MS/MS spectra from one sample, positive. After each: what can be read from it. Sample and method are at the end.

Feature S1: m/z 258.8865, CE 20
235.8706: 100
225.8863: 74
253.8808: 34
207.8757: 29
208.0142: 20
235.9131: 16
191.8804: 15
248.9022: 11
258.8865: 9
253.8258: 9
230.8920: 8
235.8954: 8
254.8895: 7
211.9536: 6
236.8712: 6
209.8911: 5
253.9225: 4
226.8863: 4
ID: Likely iron adduct ion: Fe2C4H5NO5+. Confidence 0.76.

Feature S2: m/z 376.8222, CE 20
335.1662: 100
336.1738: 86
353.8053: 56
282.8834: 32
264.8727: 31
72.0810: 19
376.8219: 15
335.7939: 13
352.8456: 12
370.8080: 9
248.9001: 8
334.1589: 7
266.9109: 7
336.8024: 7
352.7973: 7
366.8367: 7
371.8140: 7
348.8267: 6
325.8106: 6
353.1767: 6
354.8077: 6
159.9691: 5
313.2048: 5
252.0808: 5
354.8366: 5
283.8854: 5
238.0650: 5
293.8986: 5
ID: Likely inorganic or metal-containing ion. Confidence 0.65.

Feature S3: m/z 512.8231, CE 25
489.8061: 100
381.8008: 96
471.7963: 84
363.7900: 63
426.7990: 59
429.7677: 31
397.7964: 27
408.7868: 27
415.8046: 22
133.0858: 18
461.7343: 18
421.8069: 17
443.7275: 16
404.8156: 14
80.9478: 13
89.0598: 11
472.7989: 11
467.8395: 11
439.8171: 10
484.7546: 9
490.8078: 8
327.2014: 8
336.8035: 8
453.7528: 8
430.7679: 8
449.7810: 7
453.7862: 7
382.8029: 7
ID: Likely inorganic or metal-containing ion. Confidence 0.80.

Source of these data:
Organism listed for the study: Homo sapiens
Dataset: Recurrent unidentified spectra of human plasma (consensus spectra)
